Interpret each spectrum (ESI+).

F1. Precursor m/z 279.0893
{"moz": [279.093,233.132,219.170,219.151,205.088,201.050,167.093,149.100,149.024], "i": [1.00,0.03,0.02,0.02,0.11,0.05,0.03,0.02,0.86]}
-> Neutral losses: C2H2O3 to 205.088. Formula candidates: C12H15N4O2S+ (68% of fragment height). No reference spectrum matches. RT = 18.1 min

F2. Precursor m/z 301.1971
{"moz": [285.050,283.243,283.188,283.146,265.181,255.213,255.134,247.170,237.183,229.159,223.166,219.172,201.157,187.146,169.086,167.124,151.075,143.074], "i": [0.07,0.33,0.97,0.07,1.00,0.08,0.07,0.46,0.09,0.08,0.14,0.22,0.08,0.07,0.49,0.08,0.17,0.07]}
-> Neutral losses: H2O to 283.188. Formula candidates: C16H29O5+ (60% of fragment height). The first would be C16H28O5 as [M+H]+. If C16H29O5+: fragments: 283.188 C16H27O4+, 265.181 C16H25O3+, 247.170 C16H23O2+, 237.183 C15H25O2+, 229.159 C16H21O+, 219.172 C15H23O+, 187.146 C14H19+, 169.086 C9H13O3+, 151.075 C9H11O2+. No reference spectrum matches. RT = 17.9 min

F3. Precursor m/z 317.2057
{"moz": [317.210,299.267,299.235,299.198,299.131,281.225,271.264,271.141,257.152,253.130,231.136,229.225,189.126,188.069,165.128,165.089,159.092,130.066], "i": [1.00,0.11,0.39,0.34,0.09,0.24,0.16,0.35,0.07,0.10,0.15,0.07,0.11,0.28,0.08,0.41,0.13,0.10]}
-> Tentative composition C18H30NaO3+. This ion alone may not settle the call. RT = 17.9 min

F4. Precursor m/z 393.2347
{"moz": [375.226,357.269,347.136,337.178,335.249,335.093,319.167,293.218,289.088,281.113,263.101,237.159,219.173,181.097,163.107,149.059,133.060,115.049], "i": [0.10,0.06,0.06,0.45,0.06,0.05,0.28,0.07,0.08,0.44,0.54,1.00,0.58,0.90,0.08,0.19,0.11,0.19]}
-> Neutral losses: H2O to 375.226. By mass alone: 115.049 C4H7N2O2+. Formula candidates: C21H33N2O5+ (84% of fragment height). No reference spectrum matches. RT = 18.0 min

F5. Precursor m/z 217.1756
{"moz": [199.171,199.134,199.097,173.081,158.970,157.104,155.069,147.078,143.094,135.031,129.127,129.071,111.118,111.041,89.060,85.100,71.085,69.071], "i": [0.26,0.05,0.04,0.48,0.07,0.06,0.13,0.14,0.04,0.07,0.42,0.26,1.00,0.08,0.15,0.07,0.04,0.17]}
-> By mass alone: 111.118 C8H15+, 69.071 C5H9+. No confident formula. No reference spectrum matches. RT = 18.0 min

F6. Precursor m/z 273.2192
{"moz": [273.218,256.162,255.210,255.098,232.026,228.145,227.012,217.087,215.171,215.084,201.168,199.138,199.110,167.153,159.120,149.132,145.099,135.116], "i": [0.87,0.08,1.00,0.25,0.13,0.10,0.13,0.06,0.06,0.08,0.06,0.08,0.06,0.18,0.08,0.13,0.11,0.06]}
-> C19H29O+; most likely C19H28O as [M+H]+. No structure assigned. Class: Steroids and steroid derivatives. (p = 0.80). RT = 18.1 min.
Peak formulas, by exact mass: m/z 255.210 C19H27+ loss of H2O | m/z 149.132 C11H17+ | m/z 135.116 C10H15+

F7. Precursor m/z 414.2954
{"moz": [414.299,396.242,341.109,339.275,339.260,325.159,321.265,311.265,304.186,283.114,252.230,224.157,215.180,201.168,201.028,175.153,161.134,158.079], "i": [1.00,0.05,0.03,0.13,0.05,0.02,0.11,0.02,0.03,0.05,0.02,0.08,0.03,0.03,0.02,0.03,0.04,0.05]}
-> Ion formula C26H40NO3+; adduct and structure open. A better scan would help confirm this. RT = 18.0 min

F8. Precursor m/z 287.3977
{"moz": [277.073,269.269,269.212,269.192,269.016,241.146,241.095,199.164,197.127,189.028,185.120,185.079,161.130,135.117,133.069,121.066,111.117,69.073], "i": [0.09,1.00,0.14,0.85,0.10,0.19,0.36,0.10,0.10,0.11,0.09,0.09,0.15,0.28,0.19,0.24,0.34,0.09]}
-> No confident formula. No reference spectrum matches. RT = 17.8 min

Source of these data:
Organism or sample type: Aspergillus sydowii
Mass spectrometer: TripleTOF 5600
Preparation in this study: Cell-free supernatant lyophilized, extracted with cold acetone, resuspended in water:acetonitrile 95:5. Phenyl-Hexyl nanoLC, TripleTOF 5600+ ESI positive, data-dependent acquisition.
Strain: EXF-12860
Method: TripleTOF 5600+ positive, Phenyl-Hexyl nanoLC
Time: 4 days
Material: culture supernatant
Treatment: 1 M NaCl (optimal)
Title: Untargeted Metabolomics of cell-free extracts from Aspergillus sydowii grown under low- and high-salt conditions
